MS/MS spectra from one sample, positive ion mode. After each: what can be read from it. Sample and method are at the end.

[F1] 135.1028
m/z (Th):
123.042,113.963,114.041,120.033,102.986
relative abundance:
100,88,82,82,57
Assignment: Ion formula probably C6H15O3+. This scan alone may not settle the call. Eluted at 4.1 min.

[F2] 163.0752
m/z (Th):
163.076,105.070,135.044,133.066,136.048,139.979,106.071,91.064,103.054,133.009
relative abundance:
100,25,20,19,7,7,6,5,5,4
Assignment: Ion formula probably C10H11O2+. Possibly formed in the source. Confidence 0.79. Eluted at 4.0 min.
Peak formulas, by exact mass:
- 163.076: C10H11O2+ precursor
- 135.044: C8H7O2+ (C2H4 lost)
- 133.066: C9H9O+ (CH2O lost)
- 105.070: C8H9+ (C2H2O2 lost)
- 103.054: C8H7+ (C2H4O2 lost)

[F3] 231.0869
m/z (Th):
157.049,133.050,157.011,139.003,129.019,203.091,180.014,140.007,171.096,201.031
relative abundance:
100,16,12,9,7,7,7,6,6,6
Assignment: Ion formula probably C10H15O6+. This ion alone may not settle the call. Confidence 0.67. Eluted at 3.9 min.
Peak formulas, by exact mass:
- 203.091: C9H15O5+ (CO lost)
- 157.049: C7H9O4+ (C3H6O2 lost)
- 133.050: C5H9O4+ (C5H6O2 lost)
- 129.019: C5H5O4+

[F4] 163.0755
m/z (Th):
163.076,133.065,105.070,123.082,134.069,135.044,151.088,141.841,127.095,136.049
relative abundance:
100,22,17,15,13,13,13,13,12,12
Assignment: C10H11O2+; most likely C10H10O2 as [M+H]+. No structure assigned. Eluted at 3.5 min.

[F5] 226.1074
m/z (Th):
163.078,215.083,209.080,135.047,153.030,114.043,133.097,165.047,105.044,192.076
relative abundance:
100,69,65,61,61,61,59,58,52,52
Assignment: Ion formula probably C11H16NO4+. Some main peaks are unassigned, so the spectrum may be mixed. Eluted at 4.0 min.

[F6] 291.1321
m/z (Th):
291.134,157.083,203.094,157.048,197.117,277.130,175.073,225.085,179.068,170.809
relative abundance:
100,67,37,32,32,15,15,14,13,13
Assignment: No annotation. Eluted at 4.1 min.

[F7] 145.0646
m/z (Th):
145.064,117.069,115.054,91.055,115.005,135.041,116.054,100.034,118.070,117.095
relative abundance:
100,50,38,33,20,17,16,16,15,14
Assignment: C10H9O+; most likely C10H8O as [M+H]+. No structure assigned. Eluted at 4.6 min.

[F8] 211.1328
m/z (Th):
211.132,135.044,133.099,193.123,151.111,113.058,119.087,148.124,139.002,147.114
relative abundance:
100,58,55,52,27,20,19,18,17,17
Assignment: The ion is C12H19O3+. Some main peaks are unassigned, so the spectrum may be mixed. Eluted at 4.6 min.

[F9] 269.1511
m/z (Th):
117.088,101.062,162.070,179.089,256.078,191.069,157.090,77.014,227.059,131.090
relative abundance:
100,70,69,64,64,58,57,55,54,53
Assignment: No annotation. Eluted at 4.2 min.

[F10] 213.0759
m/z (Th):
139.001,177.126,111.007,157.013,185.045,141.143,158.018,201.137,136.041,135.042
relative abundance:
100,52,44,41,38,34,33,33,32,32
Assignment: Ion formula probably C10H13O5+. Some main peaks are unassigned, so the spectrum may be mixed. Eluted at 4.0 min.

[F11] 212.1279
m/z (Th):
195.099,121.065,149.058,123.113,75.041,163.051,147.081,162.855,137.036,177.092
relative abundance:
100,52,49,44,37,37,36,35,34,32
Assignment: Ion formula probably C11H18NO3+. Some main peaks are unassigned, so the spectrum may be mixed. Eluted at 3.4 min.

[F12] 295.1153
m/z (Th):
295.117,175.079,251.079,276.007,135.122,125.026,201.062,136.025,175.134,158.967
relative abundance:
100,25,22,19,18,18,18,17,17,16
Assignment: Ion formula probably C13H20NaO6+. This ion alone may not settle the call. Some main peaks are unassigned, so the spectrum may be mixed. Eluted at 3.6 min.

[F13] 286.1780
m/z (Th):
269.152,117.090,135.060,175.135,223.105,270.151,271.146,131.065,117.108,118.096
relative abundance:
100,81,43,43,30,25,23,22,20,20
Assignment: Neutral losses: NH3 to 269.152. Eluted at 4.3 min.

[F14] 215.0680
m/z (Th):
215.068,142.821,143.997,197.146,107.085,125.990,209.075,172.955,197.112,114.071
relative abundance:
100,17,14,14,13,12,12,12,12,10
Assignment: Ion formula probably C11H12NaO3+. This ion alone may not settle the call. Eluted at 4.5 min.

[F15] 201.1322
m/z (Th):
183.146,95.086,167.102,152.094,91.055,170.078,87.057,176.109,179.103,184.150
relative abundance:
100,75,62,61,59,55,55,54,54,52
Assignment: Small ions: 95.086 C7H11+. Eluted at 3.8 min.

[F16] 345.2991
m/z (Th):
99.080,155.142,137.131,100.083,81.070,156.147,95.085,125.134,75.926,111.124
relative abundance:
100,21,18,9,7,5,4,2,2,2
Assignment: The ion is C20H41O4+. This scan alone may not settle the call. Confidence 0.95. Eluted at 3.7 min.
Peak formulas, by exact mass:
- 155.142: C10H19O+
- 99.080: C6H11O+
- 81.070: C6H9+

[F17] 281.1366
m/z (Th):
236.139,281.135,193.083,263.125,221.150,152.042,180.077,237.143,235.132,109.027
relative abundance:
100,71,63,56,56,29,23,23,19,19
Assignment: Ion formula probably C13H22NaO5+. This ion alone may not settle the call. Confidence 0.79. Eluted at 4.7 min.
Peak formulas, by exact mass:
- 281.135: C13H22NaO5+ precursor
- 263.125: C13H20NaO4+ (H2O lost)
- 235.132: C12H20NaO3+ (CH2O2 lost)
- 193.083: C9H14NaO3+ (C4H8O2 lost)

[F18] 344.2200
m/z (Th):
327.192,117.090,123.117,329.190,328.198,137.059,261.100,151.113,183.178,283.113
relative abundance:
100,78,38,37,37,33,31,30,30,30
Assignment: Neutral losses: NH3 to 327.192. Small ions: 151.113 C10H15O+, 123.117 C9H15+. Candidate ion formulas, none certain: C16H30N3O5+ (score 0.13, explains 41%). Eluted at 4.7 min.

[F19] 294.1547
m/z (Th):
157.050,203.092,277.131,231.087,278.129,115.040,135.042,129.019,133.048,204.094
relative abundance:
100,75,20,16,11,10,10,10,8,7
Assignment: Tentatively Triethyl citrate, CCOC(=O)CC(O)(CC(=O)OCC)C(=O)OCC or a related isomer (C12H20O7, [M+NH4]+). Confidence 0.63. Eluted at 4.5 min.
Peak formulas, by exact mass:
- 231.087: C10H15O6+ (C2H9NO lost)
- 203.092: C9H15O5+ (C3H9NO2 lost)
- 157.050: C7H9O4+
- 133.048: C5H9O4+
- 129.019: C5H5O4+
- 115.040: C5H7O3+
Ranked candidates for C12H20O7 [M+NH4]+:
- Triethyl citrate, CCOC(=O)CC(O)(CC(=O)OCC)C(=O)OCC (22%)
- CCOC(=O)C1OC(C)(OCC)OC1C(=O)OCC (12%)
- CCOC(=O)C(O)C1CCC(C(O)C(=O)OCC)O1 (8%)
- triethyl 1-hydroxypropane-1,2,3-tricarboxylate, CCOC(=O)CC(C(=O)OCC)C(O)C(=O)OCC (7%)
- diethyl 3-hydroxy-3-(2-methoxyacetyl)pentanedioate, CCOC(=O)CC(O)(CC(=O)OCC)C(=O)COC (5%)
- something else (46%)

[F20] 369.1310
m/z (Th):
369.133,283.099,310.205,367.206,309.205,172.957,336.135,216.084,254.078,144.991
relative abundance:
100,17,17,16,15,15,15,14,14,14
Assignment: Ion formula probably C19H22NaO6+. Some main peaks are unassigned, so the spectrum may be mixed. Eluted at 4.5 min.

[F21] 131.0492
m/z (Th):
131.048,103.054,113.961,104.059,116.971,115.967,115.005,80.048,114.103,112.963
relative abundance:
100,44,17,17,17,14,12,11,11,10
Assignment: Ion formula probably C9H7O+. Eluted at 4.2 min.

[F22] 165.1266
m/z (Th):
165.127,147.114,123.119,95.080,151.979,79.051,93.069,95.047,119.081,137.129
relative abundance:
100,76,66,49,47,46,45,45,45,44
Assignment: C11H17O+; most likely C11H16O as [M+H]+. No structure assigned. Some main peaks are unassigned, so the spectrum may be mixed. Eluted at 4.2 min.

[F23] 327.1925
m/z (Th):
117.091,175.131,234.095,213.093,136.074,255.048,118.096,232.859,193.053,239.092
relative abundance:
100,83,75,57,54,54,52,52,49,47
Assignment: Not annotated. Eluted at 4.7 min.

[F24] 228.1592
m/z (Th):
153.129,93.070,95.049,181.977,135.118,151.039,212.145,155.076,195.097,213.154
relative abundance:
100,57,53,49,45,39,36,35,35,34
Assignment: Ion formula probably C12H22NO3+. Some main peaks are unassigned, so the spectrum may be mixed. Eluted at 4.6 min.

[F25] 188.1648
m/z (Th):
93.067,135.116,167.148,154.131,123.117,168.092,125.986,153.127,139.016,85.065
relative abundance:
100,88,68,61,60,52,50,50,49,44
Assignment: Ion formula probably C10H22NO2+. Some main peaks are unassigned, so the spectrum may be mixed. Eluted at 3.3 min.

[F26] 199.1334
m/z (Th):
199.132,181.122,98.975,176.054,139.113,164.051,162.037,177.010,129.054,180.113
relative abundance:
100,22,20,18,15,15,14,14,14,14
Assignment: Ion formula probably C11H19O3+. Eluted at 4.6 min.

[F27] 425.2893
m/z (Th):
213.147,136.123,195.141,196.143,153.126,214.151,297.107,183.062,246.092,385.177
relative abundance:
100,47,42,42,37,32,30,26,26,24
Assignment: Ion formula probably C24H41O6+. Some main peaks are unassigned, so the spectrum may be mixed. Eluted at 4.4 min.

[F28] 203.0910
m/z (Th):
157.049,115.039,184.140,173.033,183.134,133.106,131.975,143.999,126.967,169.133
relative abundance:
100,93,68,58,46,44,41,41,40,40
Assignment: Ion formula probably C9H15O5+. Some main peaks are unassigned, so the spectrum may be mixed. Eluted at 4.7 min.

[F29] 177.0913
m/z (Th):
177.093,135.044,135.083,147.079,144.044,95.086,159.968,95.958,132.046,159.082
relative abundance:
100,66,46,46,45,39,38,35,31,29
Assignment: Neutral losses: CH2O to 147.079, C3H6 to 135.044. Small ions: 95.086 C7H11+. Eluted at 4.1 min.

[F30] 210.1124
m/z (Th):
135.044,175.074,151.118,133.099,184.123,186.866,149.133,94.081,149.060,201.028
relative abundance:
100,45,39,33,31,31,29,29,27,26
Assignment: Ion formula probably C11H16NO3+. Some main peaks are unassigned, so the spectrum may be mixed. Eluted at 4.5 min.

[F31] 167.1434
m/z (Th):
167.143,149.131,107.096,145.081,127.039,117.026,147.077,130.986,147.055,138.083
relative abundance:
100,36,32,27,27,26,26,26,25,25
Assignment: The ion is C11H19O+. Some main peaks are unassigned, so the spectrum may be mixed. Eluted at 3.8 min.

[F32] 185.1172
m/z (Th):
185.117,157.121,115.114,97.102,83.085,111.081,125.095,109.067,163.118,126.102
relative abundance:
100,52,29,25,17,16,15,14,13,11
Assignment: C10H17O3+; most likely C10H16O3 as [M+H]+. No structure assigned. Confidence 0.76. Eluted at 4.2 min.
Peak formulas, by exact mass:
- 185.117: C10H17O3+ precursor
- 157.121: C9H17O2+ (CO lost)
- 125.095: C8H13O+ (C2H4O2 lost)
- 111.081: C7H11O+ (C3H6O2 lost)
- 97.102: C7H13+ (C3H4O3 lost)
- 83.085: C6H11+
Ranked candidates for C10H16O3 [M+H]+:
- 1-Acetylcyclohexyl acetate, CC(=O)OC1(C(C)=O)CCCCC1 (11%)
- COC(=O)C1CC(=O)C(C)C1(C)C (6%)
- methyl 2-acetyl-4-methylidenehexanoate, C=C(CC)CC(C(C)=O)C(=O)OC (3%)
- something else (80%)

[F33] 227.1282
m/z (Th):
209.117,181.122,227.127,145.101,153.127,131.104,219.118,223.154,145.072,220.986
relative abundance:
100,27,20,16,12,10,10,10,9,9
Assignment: C12H19O4+; most likely C12H18O4 as [M+H]+. No structure assigned. Confidence 0.77. Eluted at 3.7 min.
Peak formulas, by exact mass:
- 227.127: C12H19O4+ precursor
- 209.117: C12H17O3+ (H2O lost)
- 181.122: C11H17O2+ (CH2O2 lost)
- 153.127: C10H17O+ (C2H2O3 lost)
- 145.101: C11H13+ (CH6O4 lost)

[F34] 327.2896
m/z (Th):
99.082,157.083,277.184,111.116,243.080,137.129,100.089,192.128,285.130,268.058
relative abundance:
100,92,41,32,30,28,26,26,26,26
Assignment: Ion formula probably C20H39O3+. Some main peaks are unassigned, so the spectrum may be mixed. Eluted at 3.8 min.

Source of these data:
Study organism: Homo sapiens
Acquired on: maXis
Preparation in this study: Products extracted in 50:50 ethanol/water, dried, resuspended with internal standards (fluconazole, amitriptyline); UPLC C18 column, maXis Q-TOF, positive ESI, data-dependent MS/MS, m/z 80-2000.
Sample: method: UPLC-Q-TOF maXis positive mode; material: personal beauty product
Title: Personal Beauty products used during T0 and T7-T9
